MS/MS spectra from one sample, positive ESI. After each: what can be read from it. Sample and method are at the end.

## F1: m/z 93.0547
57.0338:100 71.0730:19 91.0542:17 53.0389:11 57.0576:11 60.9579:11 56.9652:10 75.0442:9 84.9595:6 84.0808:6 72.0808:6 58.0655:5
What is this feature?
Likely Glycerol, OCC(O)CO (C3H8O3, [M+H]+). Eluted at 117 s.
Annotated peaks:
  m/z 75.0442 C3H7O2+
  m/z 57.0338 C3H5O+
Possible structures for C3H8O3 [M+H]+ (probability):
  Glycerol, OCC(O)CO (0.80)
  other (0.20)

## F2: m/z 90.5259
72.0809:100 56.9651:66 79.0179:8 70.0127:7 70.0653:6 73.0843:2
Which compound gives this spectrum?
No formula scored well. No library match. Eluted at 117 s.

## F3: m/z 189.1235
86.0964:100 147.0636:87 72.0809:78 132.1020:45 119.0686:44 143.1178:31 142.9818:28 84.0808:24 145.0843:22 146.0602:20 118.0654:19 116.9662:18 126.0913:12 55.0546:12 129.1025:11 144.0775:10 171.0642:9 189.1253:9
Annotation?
[M+H]+ of C8H16N2O3; a weak lead is Gly-Ile, CCC(C)C(NC(=O)CN)C(=O)O or something close to it. Eluted at 118 s.
Annotated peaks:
  m/z 189.1253 C8H17N2O3+ (precursor)
  m/z 143.1178 C7H15N2O+
  m/z 132.1020 C6H14NO2+
  m/z 129.1025 C6H13N2O+
  m/z 126.0913 C7H12NO+
  m/z 118.0654 C8H8N+
  m/z 86.0964 C5H12N+
  m/z 84.0808 C5H10N+
  m/z 72.0809 C4H10N+
  m/z 55.0546 C4H7+
Possible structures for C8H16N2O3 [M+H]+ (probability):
  Gly-Leu, CC(C)CC(NC(=O)CN)C(=O)O (0.30)
  Gly-Ile, CCC(C)C(NC(=O)CN)C(=O)O (0.11)
  other (0.59)

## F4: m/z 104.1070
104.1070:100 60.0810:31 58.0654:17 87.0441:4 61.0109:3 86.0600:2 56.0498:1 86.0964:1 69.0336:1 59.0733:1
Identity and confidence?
[M]+ of C5H14NO; a weak lead is Choline, C[N+](C)(C)CCO or something close to it. Likely class: Organonitrogen compounds. Eluted at 120 s.
Annotated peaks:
  m/z 104.1070 C5H14NO+ (precursor)
  m/z 86.0964 C5H12N+
  m/z 60.0810 C3H10N+
  m/z 58.0654 C3H8N+
  m/z 56.0498 C3H6N+
Possible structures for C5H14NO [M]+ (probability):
  Choline, C[N+](C)(C)CCO (0.47)
  other (0.53)

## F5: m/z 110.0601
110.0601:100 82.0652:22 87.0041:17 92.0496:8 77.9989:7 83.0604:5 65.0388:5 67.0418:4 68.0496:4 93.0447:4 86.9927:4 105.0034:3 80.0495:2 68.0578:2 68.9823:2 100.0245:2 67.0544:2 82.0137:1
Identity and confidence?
Ion formula probably C6H8NO+. Eluted at 120 s.
Annotated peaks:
  m/z 110.0601 C6H8NO+ (precursor)
  m/z 92.0496 C6H6N+
  m/z 82.0652 C5H8N+
  m/z 80.0495 C5H6N+
  m/z 68.0496 C4H6N+
  m/z 67.0544 C5H7+
  m/z 65.0388 C5H5+

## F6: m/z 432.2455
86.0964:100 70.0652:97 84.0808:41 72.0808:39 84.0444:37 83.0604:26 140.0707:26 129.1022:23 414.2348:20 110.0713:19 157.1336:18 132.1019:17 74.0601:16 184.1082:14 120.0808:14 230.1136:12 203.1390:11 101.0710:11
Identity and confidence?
Ion formula probably C18H34N5O7+. Eluted at 130 s.
Annotated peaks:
  m/z 414.2348 C18H32N5O6+
  m/z 230.1136 C9H16N3O4+
  m/z 203.1390 C9H19N2O3+
  m/z 184.1082 C8H14N3O2+
  m/z 157.1336 C8H17N2O+
  m/z 140.0707 C7H10NO2+
  m/z 132.1019 C6H14NO2+
  m/z 129.1022 C6H13N2O+
  m/z 120.0808 C8H10N+
  m/z 110.0713 C5H8N3+
  m/z 101.0710 C4H9N2O+
  m/z 86.0964 C5H12N+
  m/z 84.0808 C5H10N+
  m/z 84.0444 C4H6NO+
  m/z 83.0604 C4H7N2+
  m/z 74.0601 C3H8NO+
  m/z 72.0808 C4H10N+
  m/z 70.0652 C4H8N+

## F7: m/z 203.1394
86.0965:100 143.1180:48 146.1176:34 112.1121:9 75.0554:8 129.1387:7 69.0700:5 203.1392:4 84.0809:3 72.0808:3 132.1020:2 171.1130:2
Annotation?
[M+H]+ of C9H18N2O3; a weak lead is methyl (2S)-2-[(2-aminoacetyl)amino]-4-methylpentanoate, COC(=O)C(CC(C)C)NC(=O)CN or something close to it. Eluted at 132 s.
Annotated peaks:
  m/z 203.1392 C9H19N2O3+ (precursor)
  m/z 146.1176 C7H16NO2+
  m/z 143.1180 C7H15N2O+
  m/z 129.1387 C7H17N2+
  m/z 112.1121 C7H14N+
  m/z 86.0965 C5H12N+
  m/z 75.0554 C2H7N2O+
  m/z 69.0700 C5H9+
Possible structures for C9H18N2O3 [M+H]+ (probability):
  methyl (2S)-2-[(2-aminoacetyl)amino]-4-methylpentanoate, COC(=O)C(CC(C)C)NC(=O)CN (0.65)
  methyl (2S,3S)-2-[(2-aminoacetyl)amino]-3-methylpentanoate, CCC(C)C(NC(=O)CN)C(=O)OC (0.03)
  other (0.32)

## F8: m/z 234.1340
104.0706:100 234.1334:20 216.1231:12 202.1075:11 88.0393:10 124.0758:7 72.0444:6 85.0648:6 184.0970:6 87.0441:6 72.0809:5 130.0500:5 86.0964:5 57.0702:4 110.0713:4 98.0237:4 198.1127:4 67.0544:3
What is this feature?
[M+H]+ of C10H19NO5; best candidate, uncertain: Methyl pantothenate, COC(=O)CCNC(=O)C(O)C(C)(C)CO. Likely class: Carboxylic acids and derivatives. Eluted at 133 s.
Annotated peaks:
  m/z 234.1334 C10H20NO5+ (precursor)
  m/z 216.1231 C10H18NO4+
  m/z 202.1075 C9H16NO4+
  m/z 184.0970 C9H14NO3+
  m/z 130.0500 C5H8NO3+
  m/z 124.0758 C7H10NO+
  m/z 104.0706 C4H10NO2+
  m/z 88.0393 C3H6NO2+
  m/z 87.0441 C4H7O2+
  m/z 86.0964 C5H12N+
  m/z 85.0648 C5H9O+
  m/z 72.0809 C4H10N+
  m/z 72.0444 C3H6NO+
  m/z 57.0702 C4H9+
Possible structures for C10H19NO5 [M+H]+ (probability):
  Methyl pantothenate, COC(=O)CCNC(=O)C(O)C(C)(C)CO (0.64)
  other (0.36)

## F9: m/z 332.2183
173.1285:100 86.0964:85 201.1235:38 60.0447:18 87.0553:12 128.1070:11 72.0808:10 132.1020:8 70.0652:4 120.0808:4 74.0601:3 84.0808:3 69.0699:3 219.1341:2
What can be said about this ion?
[M+H]+ of C15H29N3O5; a weak lead is Ser-Ile-Leu, CCC(C)C(NC(=O)C(N)CO)C(=O)NC(CC(C)C)C(=O)O or something close to it. Likely class: Carboxylic acids and derivatives. Eluted at 138 s.
Annotated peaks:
  m/z 201.1235 C9H17N2O3+
  m/z 173.1285 C8H17N2O2+
  m/z 132.1020 C6H14NO2+
  m/z 128.1070 C7H14NO+
  m/z 87.0553 C3H7N2O+
  m/z 86.0964 C5H12N+
  m/z 72.0808 C4H10N+
  m/z 60.0447 C2H6NO+
Possible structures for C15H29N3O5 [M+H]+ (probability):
  Ser-Ile-Ile, CCC(C)C(NC(=O)C(NC(=O)C(N)CO)C(C)CC)C(=O)O (0.16)
  Ser-Ile-Leu, CCC(C)C(NC(=O)C(N)CO)C(=O)NC(CC(C)C)C(=O)O (0.10)
  Ser-Leu-Leu, CC(C)CC(NC(=O)C(CC(C)C)NC(=O)C(N)CO)C(=O)O (0.04)
  Ser-Leu-Ile, CCC(C)C(NC(=O)C(CC(C)C)NC(=O)C(N)CO)C(=O)O (0.04)
  other (0.66)

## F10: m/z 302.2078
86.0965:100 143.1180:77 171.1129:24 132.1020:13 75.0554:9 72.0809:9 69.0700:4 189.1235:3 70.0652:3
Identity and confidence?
[M+H]+ of C14H27N3O4; a weak lead is Gly-Leu-Ile, CCC(C)C(NC(=O)C(CC(C)C)NC(=O)CN)C(=O)O or something close to it. Eluted at 138 s.
Annotated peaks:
  m/z 171.1129 C8H15N2O2+
  m/z 143.1180 C7H15N2O+
  m/z 132.1020 C6H14NO2+
  m/z 86.0965 C5H12N+
  m/z 75.0554 C2H7N2O+
  m/z 72.0809 C4H10N+
Possible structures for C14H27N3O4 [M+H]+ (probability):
  Gly-Ile-Ile, CCC(C)C(NC(=O)C(NC(=O)CN)C(C)CC)C(=O)O (0.17)
  Gly-Leu-Ile, CCC(C)C(NC(=O)C(CC(C)C)NC(=O)CN)C(=O)O (0.05)
  Gly-Ile-Leu, CCC(C)C(NC(=O)CN)C(=O)NC(CC(C)C)C(=O)O (0.04)
  other (0.74)

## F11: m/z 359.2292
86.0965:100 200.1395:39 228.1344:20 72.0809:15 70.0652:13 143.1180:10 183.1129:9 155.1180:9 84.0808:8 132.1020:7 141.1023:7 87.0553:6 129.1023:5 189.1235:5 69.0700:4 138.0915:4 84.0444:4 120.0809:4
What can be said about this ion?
[M+H]+ of C16H30N4O5; a weak lead is Asn-Leu-Ile, CCC(C)C(NC(=O)C(CC(C)C)NC(=O)C(N)CC(N)=O)C(=O)O or something close to it. Eluted at 138 s.
Annotated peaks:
  m/z 228.1344 C10H18N3O3+
  m/z 200.1395 C9H18N3O2+
  m/z 189.1235 C8H17N2O3+
  m/z 183.1129 C9H15N2O2+
  m/z 155.1180 C8H15N2O+
  m/z 143.1180 C7H15N2O+
  m/z 141.1023 C7H13N2O+
  m/z 138.0915 C8H12NO+
  m/z 132.1020 C6H14NO2+
  m/z 129.1023 C6H13N2O+
  m/z 87.0553 C3H7N2O+
  m/z 86.0965 C5H12N+
  m/z 84.0808 C5H10N+
  m/z 72.0809 C4H10N+
  m/z 70.0652 C4H8N+
  m/z 69.0700 C5H9+
Possible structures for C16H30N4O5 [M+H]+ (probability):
  Asn-Ile-Ile, CCC(C)C(NC(=O)C(NC(=O)C(N)CC(N)=O)C(C)CC)C(=O)O (0.10)
  Asn-Ile-Leu, CCC(C)C(NC(=O)C(N)CC(N)=O)C(=O)NC(CC(C)C)C(=O)O (0.04)
  Asn-Leu-Ile, CCC(C)C(NC(=O)C(CC(C)C)NC(=O)C(N)CC(N)=O)C(=O)O (0.04)
  other (0.82)

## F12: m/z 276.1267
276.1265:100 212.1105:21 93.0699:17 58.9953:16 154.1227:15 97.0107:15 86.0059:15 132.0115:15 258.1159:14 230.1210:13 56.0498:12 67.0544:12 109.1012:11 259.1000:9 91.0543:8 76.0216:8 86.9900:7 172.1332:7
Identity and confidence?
[M+H]+ of C12H21NO4S; best candidate, uncertain: 2-(7-carboxyheptyl)-1,3-thiazolidine-4-carboxylic acid, O=C(O)CCCCCCCC1NC(C(=O)O)CS1. Likely class: Carboxylic acids and derivatives. Eluted at 139 s.
Annotated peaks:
  m/z 276.1265 C12H22NO4S+ (precursor)
  m/z 259.1000 C12H19O4S+
  m/z 258.1159 C12H20NO3S+
  m/z 230.1210 C11H20NO2S+
  m/z 212.1105 C11H18NOS+
  m/z 172.1332 C9H18NO2+
  m/z 154.1227 C9H16NO+
  m/z 132.0115 C4H6NO2S+
  m/z 109.1012 C8H13+
  m/z 97.0107 C5H5S+
  m/z 93.0699 C7H9+
  m/z 91.0543 C7H7+
  m/z 86.9900 C3H3OS+
  m/z 86.0059 C3H4NS+
  m/z 76.0216 C2H6NS+
  m/z 67.0544 C5H7+
  m/z 58.9953 C2H3S+
  m/z 56.0498 C3H6N+
Possible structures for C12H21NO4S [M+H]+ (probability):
  2-(7-carboxyheptyl)-1,3-thiazolidine-4-carboxylic acid, O=C(O)CCCCCCCC1NC(C(=O)O)CS1 (0.68)
  other (0.32)

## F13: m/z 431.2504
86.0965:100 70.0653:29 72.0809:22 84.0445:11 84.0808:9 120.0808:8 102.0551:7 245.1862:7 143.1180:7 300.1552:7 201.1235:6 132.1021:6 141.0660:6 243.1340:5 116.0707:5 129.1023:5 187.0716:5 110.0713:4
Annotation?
[M+H]+ of C19H34N4O7; a weak lead is CCC(C)C(N)C(=O)NC(C)C(=O)NC(C(=O)NC(CCC(=O)O)C(=O)O)C(C)C or something close to it. Eluted at 139 s.
Annotated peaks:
  m/z 300.1552 C13H22N3O5+
  m/z 245.1862 C12H25N2O3+
  m/z 243.1340 C11H19N2O4+
  m/z 201.1235 C9H17N2O3+
  m/z 187.0716 C7H11N2O4+
  m/z 143.1180 C7H15N2O+
  m/z 141.0660 C6H9N2O2+
  m/z 132.1021 C6H14NO2+
  m/z 129.1023 C6H13N2O+
  m/z 120.0808 C8H10N+
  m/z 116.0707 C5H10NO2+
  m/z 110.0713 C5H8N3+
  m/z 102.0551 C4H8NO2+
  m/z 86.0965 C5H12N+
  m/z 84.0808 C5H10N+
  m/z 84.0445 C4H6NO+
  m/z 72.0809 C4H10N+
  m/z 70.0653 C4H8N+

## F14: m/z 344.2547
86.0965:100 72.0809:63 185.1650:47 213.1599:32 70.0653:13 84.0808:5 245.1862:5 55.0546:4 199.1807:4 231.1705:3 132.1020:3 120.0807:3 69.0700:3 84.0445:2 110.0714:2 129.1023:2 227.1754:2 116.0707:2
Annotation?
[M+H]+ of C17H33N3O4; a weak lead is Val-Leu-Ile, CCC(C)C(NC(=O)C(CC(C)C)NC(=O)C(N)C(C)C)C(=O)O or something close to it. Likely class: Polypeptides. Eluted at 140 s.
Annotated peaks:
  m/z 245.1862 C12H25N2O3+
  m/z 213.1599 C11H21N2O2+
  m/z 185.1650 C10H21N2O+
  m/z 86.0965 C5H12N+
  m/z 84.0808 C5H10N+
  m/z 72.0809 C4H10N+
  m/z 70.0653 C4H8N+
  m/z 55.0546 C4H7+
Possible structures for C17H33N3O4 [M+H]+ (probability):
  Val-Ile-Ile, CCC(C)C(NC(=O)C(NC(=O)C(N)C(C)C)C(C)CC)C(=O)O (0.06)
  Val-Ile-Leu, CCC(C)C(NC(=O)C(N)C(C)C)C(=O)NC(CC(C)C)C(=O)O (0.04)
  Val-Leu-Ile, CCC(C)C(NC(=O)C(CC(C)C)NC(=O)C(N)C(C)C)C(=O)O (0.03)
  other (0.87)

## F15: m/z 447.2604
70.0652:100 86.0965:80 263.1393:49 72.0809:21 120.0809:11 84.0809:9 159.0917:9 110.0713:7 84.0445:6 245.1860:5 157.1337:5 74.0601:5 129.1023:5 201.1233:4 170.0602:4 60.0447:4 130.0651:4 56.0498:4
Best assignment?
Ion C23H35N4O5+, likely [M+H]+ of C23H34N4O5; structure open. Eluted at 143 s.
Annotated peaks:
  m/z 263.1393 C14H19N2O3+
  m/z 245.1860 C12H25N2O3+
  m/z 201.1233 C9H17N2O3+
  m/z 170.0602 C11H8NO+
  m/z 159.0917 C10H11N2+
  m/z 157.1337 C8H17N2O+
  m/z 129.1023 C6H13N2O+
  m/z 120.0809 C8H10N+
  m/z 110.0713 C5H8N3+
  m/z 86.0965 C5H12N+
  m/z 84.0809 C5H10N+
  m/z 84.0445 C4H6NO+
  m/z 74.0601 C3H8NO+
  m/z 72.0809 C4H10N+
  m/z 70.0652 C4H8N+
  m/z 60.0447 C2H6NO+

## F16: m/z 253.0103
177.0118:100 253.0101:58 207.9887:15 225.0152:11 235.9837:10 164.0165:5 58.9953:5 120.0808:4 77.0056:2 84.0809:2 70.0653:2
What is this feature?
[M+H]+ of C10H8N2O2S2; best candidate, uncertain: Oc1ccc2nc(C3=NC(O)CS3)sc2c1. Eluted at 143 s.
Annotated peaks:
  m/z 253.0101 C10H9N2O2S2+ (precursor)
  m/z 235.9837 C10H6NO2S2+
  m/z 225.0152 C9H9N2OS2+
  m/z 207.9887 C9H6NOS2+
  m/z 177.0118 C8H5N2OS+
  m/z 164.0165 C8H6NOS+
  m/z 58.9953 C2H3S+
Possible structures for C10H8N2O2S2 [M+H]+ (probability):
  Oc1ccc2nc(C3=NC(O)CS3)sc2c1 (0.63)
  Oc1cccc2sc(C3=NC(O)CS3)nc12 (in silico) (0.03)
  other (0.34)

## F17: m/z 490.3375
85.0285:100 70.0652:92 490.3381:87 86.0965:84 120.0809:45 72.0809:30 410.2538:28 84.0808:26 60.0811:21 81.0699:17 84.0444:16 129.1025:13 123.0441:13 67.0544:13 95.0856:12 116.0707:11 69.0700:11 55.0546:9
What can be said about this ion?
A weak lead: CAR 18:1;O4, C25H47NO8, [M+H]+. A better scan would help confirm this. Eluted at 147 s.
Annotated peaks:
  m/z 490.3381 C25H48NO8+ (precursor)
  m/z 410.2538 C22H36NO6+
  m/z 123.0441 C7H7O2+
  m/z 120.0809 C8H10N+
  m/z 116.0707 C5H10NO2+
  m/z 95.0856 C7H11+
  m/z 86.0965 C5H12N+
  m/z 85.0285 C4H5O2+
  m/z 84.0808 C5H10N+
  m/z 84.0444 C4H6NO+
  m/z 81.0699 C6H9+
  m/z 72.0809 C4H10N+
  m/z 70.0652 C4H8N+
  m/z 69.0700 C5H9+
  m/z 67.0544 C5H7+
  m/z 60.0811 C3H10N+
  m/z 55.0546 C4H7+

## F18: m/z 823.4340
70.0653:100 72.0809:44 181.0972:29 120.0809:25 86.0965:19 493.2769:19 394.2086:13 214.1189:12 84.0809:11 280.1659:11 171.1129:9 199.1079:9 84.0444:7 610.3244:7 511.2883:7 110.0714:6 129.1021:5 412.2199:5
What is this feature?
Ion C41H59N8O10+, likely [M+H]+ of C41H58N8O10; structure open. Eluted at 147 s.
Annotated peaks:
  m/z 610.3244 C32H44N5O7+
  m/z 511.2883 C23H39N6O7+
  m/z 412.2199 C18H30N5O6+
  m/z 280.1659 C14H22N3O3+
  m/z 214.1189 C9H16N3O3+
  m/z 199.1079 C9H15N2O3+
  m/z 181.0972 C9H13N2O2+
  m/z 171.1129 C8H15N2O2+
  m/z 129.1021 C6H13N2O+
  m/z 120.0809 C8H10N+
  m/z 110.0714 C5H8N3+
  m/z 86.0965 C5H12N+
  m/z 84.0809 C5H10N+
  m/z 84.0444 C4H6NO+
  m/z 72.0809 C4H10N+
  m/z 70.0653 C4H8N+

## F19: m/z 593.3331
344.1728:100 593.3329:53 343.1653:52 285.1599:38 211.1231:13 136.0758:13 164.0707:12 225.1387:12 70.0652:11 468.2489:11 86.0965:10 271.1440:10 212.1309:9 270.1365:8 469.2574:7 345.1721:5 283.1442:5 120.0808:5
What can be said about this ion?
Ion C33H45N4O6+, likely [M+H]+ of C33H44N4O6; structure open. Likely class: Tetrapyrroles and derivatives. Eluted at 148 s.
Annotated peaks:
  m/z 593.3329 C33H45N4O6+ (precursor)
  m/z 468.2489 C26H34N3O5+
  m/z 344.1728 C19H24N2O4+•
  m/z 343.1653 C19H23N2O4+
  m/z 285.1599 C17H21N2O2+
  m/z 283.1442 C17H19N2O2+
  m/z 271.1440 C16H19N2O2+
  m/z 225.1387 C15H17N2+
  m/z 211.1231 C14H15N2+
  m/z 164.0707 C9H10NO2+
  m/z 136.0758 C8H10NO+
  m/z 120.0808 C8H10N+
  m/z 86.0965 C5H12N+
  m/z 70.0652 C4H8N+
Possible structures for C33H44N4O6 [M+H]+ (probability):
  CCC1=C(C)C(CC2=NC(=Cc3[nH]c(CC4NC(=O)C(C)C4CC)c(C)c3CCC(=O)O)C(CCC(=O)O)=C2C)NC1=O (in silico) (0.17)
  other (0.83)

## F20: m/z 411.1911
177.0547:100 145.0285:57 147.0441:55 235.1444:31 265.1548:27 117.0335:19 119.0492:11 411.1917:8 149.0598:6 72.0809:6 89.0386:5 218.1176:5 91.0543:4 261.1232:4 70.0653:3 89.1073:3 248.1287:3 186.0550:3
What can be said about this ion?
Likely COc1cc(C=CC(=O)NCCCCNC(=O)C=Cc2ccc(O)cc2)ccc1O (C23H26N2O5, [M+H]+). Likely class: Cinnamic acids and derivatives. Eluted at 148 s.
Annotated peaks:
  m/z 411.1917 C23H27N2O5+ (precursor)
  m/z 265.1548 C14H21N2O3+
  m/z 235.1444 C13H19N2O2+ from *NCCCCNC(=O)C=Cc1ccc(O)cc1
  m/z 218.1176 C13H16NO2+ from *CCCCNC(=O)C=Cc1ccc(O)cc1
  m/z 177.0547 C10H9O3+ feruloyl acylium
  m/z 149.0598 C9H9O2+
  m/z 147.0441 C9H7O2+ coumaroyl acylium
  m/z 145.0285 C9H5O2+
  m/z 119.0492 C8H7O+ from *C=Cc1ccc(O)cc1
  m/z 117.0335 C8H5O+
  m/z 89.0386 C7H5+
  m/z 72.0809 C4H10N+
Possible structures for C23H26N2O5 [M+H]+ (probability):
  COc1cc(C=CC(=O)NCCCCNC(=O)C=Cc2ccc(O)cc2)ccc1O (0.73)
  Coumaroyl feruloylputrescine, COc1cc(C=CC(=O)N(CCCCN)C(=O)C=Cc2ccc(O)cc2)ccc1O (0.04)
  other (0.23)

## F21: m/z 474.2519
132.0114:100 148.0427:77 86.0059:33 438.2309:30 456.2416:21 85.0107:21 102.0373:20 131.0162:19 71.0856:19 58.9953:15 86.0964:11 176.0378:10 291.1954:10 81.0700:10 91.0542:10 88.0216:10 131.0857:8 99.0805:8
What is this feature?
Ion C23H40NO7S+, likely [M+H]+ of C23H39NO7S; structure open. Likely class: Carboxylic acids and derivatives. Eluted at 149 s.
Annotated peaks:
  m/z 456.2416 C23H38NO6S+
  m/z 438.2309 C23H36NO5S+
  m/z 291.1954 C18H27O3+
  m/z 176.0378 C6H10NO3S+
  m/z 148.0427 C5H10NO2S+
  m/z 132.0114 C4H6NO2S+
  m/z 131.0857 C10H11+
  m/z 131.0162 C5H7O2S+
  m/z 102.0373 C4H8NS+
  m/z 99.0805 C6H11O+
  m/z 91.0542 C7H7+
  m/z 88.0216 C3H6NS+
  m/z 86.0964 C5H12N+
  m/z 86.0059 C3H4NS+
  m/z 85.0107 C4H5S+
  m/z 81.0700 C6H9+
  m/z 71.0856 C5H11+
  m/z 58.9953 C2H3S+

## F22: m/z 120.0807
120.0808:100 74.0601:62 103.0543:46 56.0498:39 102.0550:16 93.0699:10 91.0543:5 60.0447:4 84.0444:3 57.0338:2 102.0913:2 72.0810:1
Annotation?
Composition C8H10N+; not identified further. Possibly formed in the source. Eluted at 149 s.
Annotated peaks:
  m/z 120.0808 C8H10N+ (precursor)
  m/z 103.0543 C8H7+
  m/z 93.0699 C7H9+
  m/z 91.0543 C7H7+
  m/z 56.0498 C3H6N+

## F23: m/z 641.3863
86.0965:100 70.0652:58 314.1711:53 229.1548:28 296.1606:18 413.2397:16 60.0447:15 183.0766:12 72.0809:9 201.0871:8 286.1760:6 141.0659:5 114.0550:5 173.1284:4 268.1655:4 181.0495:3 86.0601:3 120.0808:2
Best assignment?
Ion C30H53N6O9+, likely [M+H]+ of C30H52N6O9; structure open. Eluted at 150 s.
Annotated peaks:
  m/z 413.2397 C19H33N4O6+
  m/z 314.1711 C14H24N3O5+
  m/z 296.1606 C14H22N3O4+
  m/z 286.1760 C13H24N3O4+
  m/z 268.1655 C13H22N3O3+
  m/z 229.1548 C11H21N2O3+
  m/z 201.0871 C8H13N2O4+
  m/z 183.0766 C8H11N2O3+
  m/z 173.1284 C8H17N2O2+
  m/z 141.0659 C6H9N2O2+
  m/z 114.0550 C5H8NO2+
  m/z 86.0965 C5H12N+
  m/z 72.0809 C4H10N+
  m/z 70.0652 C4H8N+
  m/z 60.0447 C2H6NO+

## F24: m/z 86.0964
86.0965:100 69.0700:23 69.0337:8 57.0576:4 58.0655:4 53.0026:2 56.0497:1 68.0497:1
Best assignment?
Ion C5H12N+, likely [M+H]+ of C5H11N; structure open. Eluted at 150 s.
Annotated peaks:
  m/z 86.0965 C5H12N+ (precursor)
  m/z 69.0700 C5H9+
  m/z 58.0655 C3H8N+
Possible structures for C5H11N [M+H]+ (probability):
  pentan-2-imine, CCCC(C)=N (0.05)
  Piperidine, C1CCNCC1 (0.05)
  other (0.90)

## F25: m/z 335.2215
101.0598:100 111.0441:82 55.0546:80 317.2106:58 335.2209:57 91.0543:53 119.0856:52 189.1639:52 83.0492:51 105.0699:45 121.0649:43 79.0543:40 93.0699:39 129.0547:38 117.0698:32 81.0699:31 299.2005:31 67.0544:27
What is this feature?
Losses from the precursor: H2O to 317.2106, 2 H2O to 299.2005, C6H10O4 to 189.1639. By mass alone: 129.0547 C6H9O3+, 121.0649 C8H9O+, 119.0856 C9H11+, 117.0698 C9H9+, 111.0441 C6H7O2+, 105.0699 C8H9+, 101.0598 C5H9O2+, 93.0699 C7H9+, 91.0543 C7H7+, 83.0492 C5H7O+, 81.0699 C6H9+, 79.0543 C6H7+, 67.0544 C5H7+, 55.0546 C4H7+. Often a marker: 91.0543 (benzyl or tropylium); isomers are possible. No formula scored well. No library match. Eluted at 151 s.

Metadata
Sample origin: Mus musculus
MS platform: Q Exactive
This injection: method: C8 reverse phase, positive mode, Q Exactive ddMS2; distance from anus: 15 cm; time: 89 days post infection; setting: ileum; material: small intestine tissue; health: Chagas disease; treatment: Trypanosoma cruzi infection
Dataset: Mice GIMap Small-Intestine Positive
